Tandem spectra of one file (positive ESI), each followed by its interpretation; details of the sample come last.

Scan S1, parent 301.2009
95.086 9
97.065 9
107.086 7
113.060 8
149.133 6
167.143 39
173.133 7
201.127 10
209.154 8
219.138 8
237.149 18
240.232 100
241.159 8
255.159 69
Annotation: Ion C16H29O5+, likely [M+H]+ of C16H28O5; structure open. Confidence 0.83. Elutes at 715 s.
Assigned peaks: 255.159 = C14H23O4+ (C2H6O lost); 237.149 = C14H21O3+ (C2H8O2 lost); 219.138 = C14H19O2+ (C2H10O3 lost); 209.154 = C13H21O2+ (C3H8O3 lost); 201.127 = C14H17O+; 173.133 = C13H17+; 167.143 = C11H19O+; 149.133 = C11H17+; 113.060 = C6H9O2+; 107.086 = C8H11+; 97.065 = C6H9O+; 95.086 = C7H11+

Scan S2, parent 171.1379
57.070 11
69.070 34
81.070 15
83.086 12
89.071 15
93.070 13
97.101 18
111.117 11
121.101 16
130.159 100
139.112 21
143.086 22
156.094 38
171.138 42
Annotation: Ion formula C10H19O2+; adduct and structure open. Elutes at 718 s.

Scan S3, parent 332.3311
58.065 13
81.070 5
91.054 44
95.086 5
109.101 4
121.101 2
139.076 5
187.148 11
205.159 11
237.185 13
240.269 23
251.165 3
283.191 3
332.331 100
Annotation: Tentatively Benzyl-dimethyl-tetradecylammonium, CCCCCCCCCCCCCC[N+](C)(C)Cc1ccccc1 or a related isomer (C23H42N, [M]+). Class: Benzene and substituted derivatives. Confidence 0.57. Elutes at 723 s.
Assigned peaks: 332.331 = C23H42N+ (precursor); 240.269 = C16H34N+ (C7H8 lost); 109.101 = C8H13+; 95.086 = C7H11+; 91.054 = C7H7+; 81.070 = C6H9+; 58.065 = C3H8N+
Possible structures for C23H42N [M]+ (probability): Benzyl-dimethyl-tetradecylammonium, CCCCCCCCCCCCCC[N+](C)(C)Cc1ccccc1, p=0.57; not listed, p=0.43

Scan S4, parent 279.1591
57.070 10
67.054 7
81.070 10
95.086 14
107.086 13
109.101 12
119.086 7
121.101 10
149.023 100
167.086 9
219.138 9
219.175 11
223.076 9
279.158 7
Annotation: Ion C16H23O4+, likely [M+H]+ of C16H22O4; structure open. Class: Benzene and substituted derivatives. Confidence 1.00. Elutes at 736 s.
Assigned peaks: 279.158 = C16H23O4+ (precursor); 219.138 = C14H19O2+ (C2H4O2 lost); 167.086 = C13H11+; 149.023 = C8H5O3+; 121.101 = C9H13+; 119.086 = C9H11+; 109.101 = C8H13+; 107.086 = C8H11+; 95.086 = C7H11+; 81.070 = C6H9+; 67.054 = C5H7+; 57.070 = C4H9+
Possible structures for C16H22O4 [M+H]+ (probability): Dibutyl phthalate, CCCCOC(=O)c1ccccc1C(=O)OCCCC, p=0.29; MEHP, CCCCC(CC)COC(=O)c1ccccc1C(=O)O, p=0.12; Diisobutyl phthalate, CC(C)COC(=O)c1ccccc1C(=O)OCC(C)C, p=0.06; Di-tert-butyl phthalate, CC(C)(C)OC(=O)c1ccccc1C(=O)OC(C)(C)C, p=0.06; Octyl hydrogen phthalate, CCCCCCCCOC(=O)c1ccccc1C(=O)O, p=0.05; not listed, p=0.42

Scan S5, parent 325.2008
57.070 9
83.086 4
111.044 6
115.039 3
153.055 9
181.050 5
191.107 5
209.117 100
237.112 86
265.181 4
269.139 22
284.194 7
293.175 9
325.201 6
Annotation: Ion C18H29O5+, likely [M+H]+ of C18H28O5; structure open. Confidence 0.82. Elutes at 737 s.
Assigned peaks: 325.201 = C18H29O5+ (precursor); 293.175 = C17H25O4+ (CH4O lost); 269.139 = C14H21O5+ (C4H8 lost); 237.112 = C13H17O4+ (C5H12O lost); 209.117 = C12H17O3+; 191.107 = C12H15O2+; 181.050 = C9H9O4+; 153.055 = C8H9O3+; 111.044 = C6H7O2+; 57.070 = C4H9+

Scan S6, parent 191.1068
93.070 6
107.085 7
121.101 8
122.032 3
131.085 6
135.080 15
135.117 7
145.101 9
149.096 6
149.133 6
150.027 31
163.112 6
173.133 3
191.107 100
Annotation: Ion formula C12H15O2+; adduct and structure open. Confidence 1.00. Elutes at 737 s.
Assigned peaks: 191.107 = C12H15O2+ (precursor); 163.112 = C11H15O+ (CO lost); 149.096 = C10H13O+ (C2H2O lost); 145.101 = C11H13+ (CH2O2 lost); 135.117 = C10H15+ (C2O2 lost); 135.080 = C9H11O+ (C3H4O lost); 131.085 = C10H11+ (C2H4O2 lost); 121.101 = C9H13+ (C3H2O2 lost); 107.085 = C8H11+ (C4H4O2 lost); 93.070 = C7H9+ (C5H6O2 lost)

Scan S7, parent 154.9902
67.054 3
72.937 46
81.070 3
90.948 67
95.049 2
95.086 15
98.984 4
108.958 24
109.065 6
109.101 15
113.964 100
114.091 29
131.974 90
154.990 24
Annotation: Likely inorganic or metal-containing ion. Confidence 0.80. Elutes at 743 s.

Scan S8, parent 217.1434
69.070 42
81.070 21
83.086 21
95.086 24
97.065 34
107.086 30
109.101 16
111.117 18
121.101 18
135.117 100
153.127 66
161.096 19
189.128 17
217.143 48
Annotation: [M+H]+ of C11H20O4, probably Undecanedioic acid, O=C(O)CCCCCCCCCC(=O)O. Confidence 0.84. Elutes at 745 s.
Assigned peaks: 217.143 = C11H21O4+ (precursor); 153.127 = C10H17O+ (CH2O2 + H2O lost); 135.117 = C10H15+ (CH6O4 lost); 121.101 = C9H13+ (C2H8O4 lost); 111.117 = C8H15+; 109.101 = C8H13+; 107.086 = C8H11+; 97.065 = C6H9O+; 95.086 = C7H11+; 83.086 = C6H11+; 81.070 = C6H9+; 69.070 = C5H9+
Possible structures for C11H20O4 [M+H]+ (probability): Undecanedioic acid, O=C(O)CCCCCCCCCC(=O)O, p=0.84; not listed, p=0.16

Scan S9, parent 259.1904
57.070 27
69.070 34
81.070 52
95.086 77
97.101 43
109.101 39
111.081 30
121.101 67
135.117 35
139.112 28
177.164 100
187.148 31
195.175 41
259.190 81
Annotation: Tentatively Tetradecanedioic acid, O=C(O)CCCCCCCCCCCCC(=O)O or a related isomer (C14H26O4, [M+H]+). Class: Fatty Acyls. Confidence 0.70. Elutes at 746 s.
Assigned peaks: 259.190 = C14H27O4+ (precursor); 195.175 = C13H23O+ (CH2O2 + H2O lost); 187.148 = C14H19+ (H8O4 lost); 177.164 = C13H21+ (CH6O4 lost); 139.112 = C9H15O+; 135.117 = C10H15+; 121.101 = C9H13+; 111.081 = C7H11O+; 109.101 = C8H13+; 97.101 = C7H13+; 95.086 = C7H11+; 81.070 = C6H9+; 69.070 = C5H9+; 57.070 = C4H9+
Possible structures for C14H26O4 [M+H]+ (probability): Tetradecanedioic acid, O=C(O)CCCCCCCCCCCCC(=O)O, p=0.70; not listed, p=0.30

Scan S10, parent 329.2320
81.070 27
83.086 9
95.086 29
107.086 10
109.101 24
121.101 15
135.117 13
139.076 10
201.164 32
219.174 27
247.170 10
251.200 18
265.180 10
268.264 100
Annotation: Ion formula C18H33O5+; adduct and structure open. This ion alone may not settle the call. Confidence 0.95. Elutes at 749 s.
Assigned peaks: 265.180 = C16H25O3+ (C2H8O2 lost); 251.200 = C16H27O2+ (C2H6O3 lost); 247.170 = C16H23O2+ (C2H10O3 lost); 219.174 = C15H23O+; 201.164 = C15H21+; 139.076 = C8H11O2+; 135.117 = C10H15+; 121.101 = C9H13+; 109.101 = C8H13+; 107.086 = C8H11+; 95.086 = C7H11+; 83.086 = C6H11+; 81.070 = C6H9+

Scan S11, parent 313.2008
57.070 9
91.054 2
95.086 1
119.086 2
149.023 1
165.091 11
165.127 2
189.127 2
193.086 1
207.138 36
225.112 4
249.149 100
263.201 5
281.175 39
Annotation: Ion C17H29O5+, likely [M+H]+ of C17H28O5; structure open. Confidence 0.87. Elutes at 767 s.
Assigned peaks: 281.175 = C16H25O4+ (CH4O lost); 249.149 = C15H21O3+ (C2H8O2 lost); 225.112 = C12H17O4+ (C5H12O lost); 207.138 = C13H19O2+; 165.091 = C10H13O2+; 57.070 = C4H9+

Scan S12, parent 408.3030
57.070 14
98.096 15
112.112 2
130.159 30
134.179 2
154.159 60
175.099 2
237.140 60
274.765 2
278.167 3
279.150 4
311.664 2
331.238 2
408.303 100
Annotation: Fragments with one fitting formula: 154.159 C10H20N+, 130.159 C8H20N+, 98.096 C6H12N+, 57.070 C4H9+. Candidate ion formulas, none certain: C24H43NO2P+ 0.16. Elutes at 785 s.

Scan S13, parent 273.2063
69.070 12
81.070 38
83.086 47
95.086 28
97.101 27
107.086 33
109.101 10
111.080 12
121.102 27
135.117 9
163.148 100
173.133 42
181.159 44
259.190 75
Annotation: Ion C15H29O4+, likely [M+H]+ of C15H28O4; structure open. Class: Fatty Acyls. Confidence 0.98. Elutes at 795 s.
Assigned peaks: 259.190 = C14H27O4+ (CH2 lost); 181.159 = C12H21O+ (C3H8O3 lost); 173.133 = C13H17+; 163.148 = C12H19+; 135.117 = C10H15+; 121.102 = C9H13+; 111.080 = C7H11O+; 109.101 = C8H13+; 107.086 = C8H11+; 97.101 = C7H13+; 95.086 = C7H11+; 83.086 = C6H11+; 81.070 = C6H9+; 69.070 = C5H9+
Possible structures for C15H28O4 [M+H]+ (probability): Dimethyl brassylate, COC(=O)CCCCCCCCCCCC(=O)OC, p=0.15; not listed, p=0.85

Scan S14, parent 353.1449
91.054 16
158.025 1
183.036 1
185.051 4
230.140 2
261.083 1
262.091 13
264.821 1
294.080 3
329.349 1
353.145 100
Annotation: Tentatively Benzyltriphenylphosphonium, c1ccc(C[P+](c2ccccc2)(c2ccccc2)c2ccccc2)cc1 (C25H22P, [M]+). Elutes at 950 s.

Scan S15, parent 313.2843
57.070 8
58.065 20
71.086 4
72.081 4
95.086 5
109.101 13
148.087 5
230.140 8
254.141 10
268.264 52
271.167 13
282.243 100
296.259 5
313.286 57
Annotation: Ion formula probably C18H37N2O2+. Confidence 0.51. Elutes at 954 s.
Assigned peaks: 313.286 = C18H37N2O2+ (precursor); 296.259 = C18H34NO2+ (NH3 lost); 282.243 = C17H32NO2+ (CH5N lost); 268.264 = C17H34NO+ (CH3NO lost); 109.101 = C8H13+; 95.086 = C7H11+; 72.081 = C4H10N+; 71.086 = C5H11+; 58.065 = C3H8N+; 57.070 = C4H9+

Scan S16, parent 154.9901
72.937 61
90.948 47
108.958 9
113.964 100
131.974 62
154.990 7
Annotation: Likely inorganic or metal-containing ion. Confidence 0.80. Elutes at 955 s.

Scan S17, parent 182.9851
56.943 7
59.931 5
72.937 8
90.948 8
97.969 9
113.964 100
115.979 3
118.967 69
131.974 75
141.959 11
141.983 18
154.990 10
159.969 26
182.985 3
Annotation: Likely inorganic or metal-containing ion. Confidence 0.80. Elutes at 955 s.

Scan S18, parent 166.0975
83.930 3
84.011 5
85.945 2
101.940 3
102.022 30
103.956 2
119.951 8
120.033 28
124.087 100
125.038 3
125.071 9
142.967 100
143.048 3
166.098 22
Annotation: Ion formula probably C8H12N3O+. This spectrum alone may not be enough to confirm it. Confidence 0.82. Elutes at 956 s.
Assigned peaks: 166.098 = C8H12N3O+ (precursor); 125.071 = C6H9N2O+ (C2H3N lost); 124.087 = C6H10N3+ (C2H2O lost); 120.033 = C6H4N2O+•

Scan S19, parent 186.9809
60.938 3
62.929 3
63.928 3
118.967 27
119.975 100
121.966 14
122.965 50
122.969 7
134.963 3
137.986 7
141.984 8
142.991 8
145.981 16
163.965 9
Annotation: Likely inorganic or metal-containing ion. Confidence 0.80. Elutes at 958 s.

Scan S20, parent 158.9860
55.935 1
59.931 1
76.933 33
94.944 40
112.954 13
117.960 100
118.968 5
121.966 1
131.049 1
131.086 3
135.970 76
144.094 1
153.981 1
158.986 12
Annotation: Likely inorganic or metal-containing ion. Confidence 0.80. Elutes at 958 s.

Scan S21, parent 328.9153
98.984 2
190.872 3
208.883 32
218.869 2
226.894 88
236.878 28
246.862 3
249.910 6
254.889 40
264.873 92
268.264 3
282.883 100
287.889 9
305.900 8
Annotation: Likely inorganic or metal-containing ion. Confidence 0.80. Elutes at 959 s.

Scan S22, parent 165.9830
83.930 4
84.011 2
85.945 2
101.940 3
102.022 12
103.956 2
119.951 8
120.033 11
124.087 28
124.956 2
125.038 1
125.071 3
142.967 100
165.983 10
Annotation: Likely inorganic or metal-containing ion. This scan alone may not settle the call. Confidence 0.78. Elutes at 959 s.

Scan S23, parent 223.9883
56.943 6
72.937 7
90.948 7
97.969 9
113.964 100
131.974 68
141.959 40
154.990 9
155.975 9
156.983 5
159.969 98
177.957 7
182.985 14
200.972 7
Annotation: Likely inorganic or metal-containing ion. Confidence 0.80. Elutes at 961 s.

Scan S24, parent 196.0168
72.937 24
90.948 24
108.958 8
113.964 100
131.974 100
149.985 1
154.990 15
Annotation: Likely inorganic or metal-containing ion. Confidence 0.80. Elutes at 963 s.

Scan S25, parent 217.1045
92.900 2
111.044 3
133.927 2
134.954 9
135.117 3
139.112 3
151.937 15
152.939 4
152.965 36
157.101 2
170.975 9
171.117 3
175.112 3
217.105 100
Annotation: Fragments with one fitting formula: 171.117 C13H15+, 157.101 C12H13+. Elutes at 964 s.

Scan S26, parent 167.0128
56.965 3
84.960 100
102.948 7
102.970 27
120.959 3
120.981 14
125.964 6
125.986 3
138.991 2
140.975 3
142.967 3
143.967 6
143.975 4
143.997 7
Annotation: Likely inorganic or metal-containing ion. Confidence 0.80. Elutes at 964 s.

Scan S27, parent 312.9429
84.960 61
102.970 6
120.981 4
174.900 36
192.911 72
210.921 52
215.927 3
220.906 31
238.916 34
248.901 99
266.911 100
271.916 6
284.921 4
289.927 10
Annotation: Likely inorganic or metal-containing ion. Confidence 0.80. Elutes at 964 s.

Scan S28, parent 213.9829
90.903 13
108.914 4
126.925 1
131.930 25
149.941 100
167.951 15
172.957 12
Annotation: Likely inorganic or metal-containing ion. Confidence 0.80. Elutes at 965 s.

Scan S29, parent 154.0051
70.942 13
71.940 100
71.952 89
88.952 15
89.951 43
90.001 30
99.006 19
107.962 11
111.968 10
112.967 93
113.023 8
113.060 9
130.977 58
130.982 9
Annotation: Likely inorganic or metal-containing ion. Confidence 0.80. Elutes at 966 s.

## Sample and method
Listed for the study as a whole: Synechococcus, environmental samples
Mass spectrometer: Q Exactive
Preparation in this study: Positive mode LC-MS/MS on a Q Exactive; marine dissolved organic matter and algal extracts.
Sample: method: positive mode MS/MS, Q Exactive
Title: DOM Interlab-LCMS 2021 - lab22
